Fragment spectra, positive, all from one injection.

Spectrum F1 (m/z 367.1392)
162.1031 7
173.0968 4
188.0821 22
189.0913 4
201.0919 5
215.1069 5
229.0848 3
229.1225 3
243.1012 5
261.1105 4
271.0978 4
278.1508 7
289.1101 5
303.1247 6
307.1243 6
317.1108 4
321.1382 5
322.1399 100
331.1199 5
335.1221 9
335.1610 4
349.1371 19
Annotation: Composition C18H23O8+; not identified further. A better scan would help confirm this. Elutes at 4.3 min.

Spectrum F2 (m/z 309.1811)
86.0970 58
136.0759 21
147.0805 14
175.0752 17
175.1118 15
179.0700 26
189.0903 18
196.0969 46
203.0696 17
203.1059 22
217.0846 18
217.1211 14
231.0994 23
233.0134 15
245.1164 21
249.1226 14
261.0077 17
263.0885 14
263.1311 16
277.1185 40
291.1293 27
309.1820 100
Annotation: Composition C16H25N2O4+; not identified further. A better scan would help confirm this. Elutes at 4.3 min.

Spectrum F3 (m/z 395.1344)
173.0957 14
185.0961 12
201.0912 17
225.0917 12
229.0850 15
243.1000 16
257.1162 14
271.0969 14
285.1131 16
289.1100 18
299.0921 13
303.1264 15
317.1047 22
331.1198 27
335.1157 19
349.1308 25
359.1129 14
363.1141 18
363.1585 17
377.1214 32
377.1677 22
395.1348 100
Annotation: Ion C19H23O9+, likely [M+H]+ of C19H22O9; structure open. A better scan would help confirm this. Elutes at 4.4 min.

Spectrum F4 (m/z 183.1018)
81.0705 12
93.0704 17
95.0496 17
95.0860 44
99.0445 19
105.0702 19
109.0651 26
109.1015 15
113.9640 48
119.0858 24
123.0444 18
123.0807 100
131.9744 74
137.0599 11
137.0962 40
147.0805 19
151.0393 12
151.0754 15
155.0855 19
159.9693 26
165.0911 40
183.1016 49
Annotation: Assigned ions: 165.0911 C10H13O2+, 137.0962 C9H13O+, 123.0807 C8H11O+, 95.0860 C7H11+. Ion C10H15O3+, likely [M+H]+ of C10H14O3; structure open. Elutes at 4.4 min.

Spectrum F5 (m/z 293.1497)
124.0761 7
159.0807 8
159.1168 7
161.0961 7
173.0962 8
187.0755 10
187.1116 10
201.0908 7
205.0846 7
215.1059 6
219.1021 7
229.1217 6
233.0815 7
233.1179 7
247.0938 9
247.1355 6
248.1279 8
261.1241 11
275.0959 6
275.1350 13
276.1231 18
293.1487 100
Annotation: Neutral losses: NH3 to 276.1231, CH4O to 261.1241, CH3NO to 248.1279. Fragments with one fitting formula: 173.0962 C12H13O+, 159.0807 C11H11O+, 124.0761 C7H10NO+. Elutes at 4.4 min.

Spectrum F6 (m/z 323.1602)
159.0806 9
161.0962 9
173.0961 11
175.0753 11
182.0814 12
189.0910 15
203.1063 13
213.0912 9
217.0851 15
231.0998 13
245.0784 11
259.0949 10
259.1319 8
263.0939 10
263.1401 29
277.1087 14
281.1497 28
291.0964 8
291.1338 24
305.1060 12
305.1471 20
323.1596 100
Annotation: Fragment formulas: 281.1497 C14H21N2O4+, 263.1401 C14H19N2O3+. Best ion formula, uncertain: C16H23N2O5+. Elutes at 4.5 min.

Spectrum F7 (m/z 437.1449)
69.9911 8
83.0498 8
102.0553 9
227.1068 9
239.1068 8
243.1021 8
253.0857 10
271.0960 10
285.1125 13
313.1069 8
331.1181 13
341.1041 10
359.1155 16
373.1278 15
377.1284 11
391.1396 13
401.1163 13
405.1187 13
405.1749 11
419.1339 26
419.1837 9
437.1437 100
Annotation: Neutral losses: CH4O to 405.1187, CH2O2 to 391.1396. Fragments with one fitting formula: 102.0553 C4H8NO2+, 83.0498 C5H7O+. Elutes at 4.5 min.

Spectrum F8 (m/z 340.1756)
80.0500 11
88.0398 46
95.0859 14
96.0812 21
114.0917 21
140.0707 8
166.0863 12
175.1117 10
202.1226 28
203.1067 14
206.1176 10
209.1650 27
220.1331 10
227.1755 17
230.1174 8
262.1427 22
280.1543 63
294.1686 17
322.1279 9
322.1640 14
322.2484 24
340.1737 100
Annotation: Neutral losses: C2H4O2 to 280.1543. Fragments with one fitting formula: 140.0707 C7H10NO2+, 114.0917 C6H12NO+, 96.0812 C6H10N+, 95.0859 C7H11+, 88.0398 C3H6NO2+, 80.0500 C5H6N+. Elutes at 4.5 min.

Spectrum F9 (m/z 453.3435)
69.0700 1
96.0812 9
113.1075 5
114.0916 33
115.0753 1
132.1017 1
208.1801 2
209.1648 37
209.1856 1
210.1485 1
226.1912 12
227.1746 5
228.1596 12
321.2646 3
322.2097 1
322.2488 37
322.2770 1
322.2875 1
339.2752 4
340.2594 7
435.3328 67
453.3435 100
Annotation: Main product ions: 228.1596 C12H22NO3+, 209.1648 C12H21N2O+, 114.0916 C6H12NO+, 96.0812 C6H10N+. Composition C24H45N4O4+; not identified further. Elutes at 4.6 min.

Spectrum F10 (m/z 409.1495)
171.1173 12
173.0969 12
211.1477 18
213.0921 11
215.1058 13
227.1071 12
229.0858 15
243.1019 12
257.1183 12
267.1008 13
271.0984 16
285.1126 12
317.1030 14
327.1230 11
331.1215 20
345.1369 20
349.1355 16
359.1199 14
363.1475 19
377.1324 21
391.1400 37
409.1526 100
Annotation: Peaks explained: 391.1400 C20H23O8+, 317.1030 C17H17O6+, 271.0984 C16H15O4+, 229.0858 C14H13O3+. Ion C20H25O9+, likely [M+H]+ of C20H24O9; structure open. Elutes at 4.6 min.

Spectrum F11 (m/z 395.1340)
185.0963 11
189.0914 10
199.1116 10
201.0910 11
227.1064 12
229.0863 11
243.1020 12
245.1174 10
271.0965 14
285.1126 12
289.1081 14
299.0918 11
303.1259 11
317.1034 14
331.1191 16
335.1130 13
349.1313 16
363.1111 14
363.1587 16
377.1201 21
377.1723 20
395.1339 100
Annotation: Fragments: 331.1191 C18H19O6+, 317.1034 C17H17O6+, 289.1081 C16H17O5+, 271.0965 C16H15O4+. Ion C19H23O9+, likely [M+H]+ of C19H22O9; structure open. Elutes at 4.6 min.
Structure candidates for C19H22O9 [M+H]+, most likely first: Podolactone B, CC(O)(CO)C1OC(=O)C=C2C3(C)C4OC4C(O)C4(C)C(=O)OC(C43)C3OC231, p=0.08 | C=C1C(O)C2(O)OCC34C(CC(C)(C5OC(=O)C=C5C)C23)OC(=O)C(O)C14O, p=0.04 | CC1=CC(=O)C(O)C2(C)C1CC1OC(=O)C(O)C34OC3C(O)C3(O)OCC14C32, p=0.03 | something else, p=0.85

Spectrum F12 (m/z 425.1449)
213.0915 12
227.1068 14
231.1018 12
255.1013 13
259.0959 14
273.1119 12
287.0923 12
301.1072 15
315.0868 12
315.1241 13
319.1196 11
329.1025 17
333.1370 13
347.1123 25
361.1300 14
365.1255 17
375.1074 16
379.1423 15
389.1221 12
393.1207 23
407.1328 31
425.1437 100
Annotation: Fragment formulas: 365.1255 C18H21O8+, 329.1025 C18H17O6+, 301.1072 C17H17O5+. Ion C20H25O10+, likely [M+H]+ of C20H24O10; structure open. Elutes at 4.6 min.

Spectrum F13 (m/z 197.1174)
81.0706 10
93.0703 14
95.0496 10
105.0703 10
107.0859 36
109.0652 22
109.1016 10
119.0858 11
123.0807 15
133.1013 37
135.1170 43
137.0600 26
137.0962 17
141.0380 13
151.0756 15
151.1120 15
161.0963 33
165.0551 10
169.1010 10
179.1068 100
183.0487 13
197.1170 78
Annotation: Main product ions: 179.1068 C11H15O2+, 135.1170 C10H15+. [M+H]+ of C11H16O3, probably Loliolide, CC1(C)CC(O)CC2(C)OC(=O)C=C12. Class: Benzofurans. Elutes at 4.6 min.
Structure candidates for C11H16O3 [M+H]+, most likely first: Loliolide, CC1(C)CC(O)CC2(C)OC(=O)C=C12, p=0.82 | something else, p=0.18

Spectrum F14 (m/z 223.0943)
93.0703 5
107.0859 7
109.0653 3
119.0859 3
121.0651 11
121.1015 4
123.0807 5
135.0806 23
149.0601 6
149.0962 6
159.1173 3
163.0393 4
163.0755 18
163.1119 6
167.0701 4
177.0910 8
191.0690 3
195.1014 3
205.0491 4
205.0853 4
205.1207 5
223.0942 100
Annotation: Peaks explained: 163.0755 C10H11O2+, 135.0806 C9H11O+, 121.0651 C8H9O+, 107.0859 C8H11+. Ion C10H16NaO4+, likely [M+Na]+ of C10H16O4; structure open. Elutes at 4.7 min.
Structure candidates for C10H16O4 [M+Na]+, most likely first: Camphoric acid, CC1(C(=O)O)CCC(C(=O)O)C1(C)C, p=0.10 | something else, p=0.90

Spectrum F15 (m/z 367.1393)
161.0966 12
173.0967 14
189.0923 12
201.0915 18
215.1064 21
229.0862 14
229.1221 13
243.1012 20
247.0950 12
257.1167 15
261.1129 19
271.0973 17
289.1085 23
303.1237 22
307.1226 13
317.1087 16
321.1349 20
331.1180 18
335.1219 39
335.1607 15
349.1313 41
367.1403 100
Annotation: Peaks explained: 331.1180 C18H19O6+, 321.1349 C17H21O6+, 303.1237 C17H19O5+, 289.1085 C16H17O5+, 261.1129 C15H17O4+, 201.0915 C13H13O2+. Ion C18H23O8+, likely [M+H]+ of C18H22O8; structure open. Elutes at 4.7 min.

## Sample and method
Source given for the study: environmental samples
Sample metadata: material: marine dissolved organic matter, PPL extract; method: laboratory 7; extract: PPL solid-phase extraction
Title: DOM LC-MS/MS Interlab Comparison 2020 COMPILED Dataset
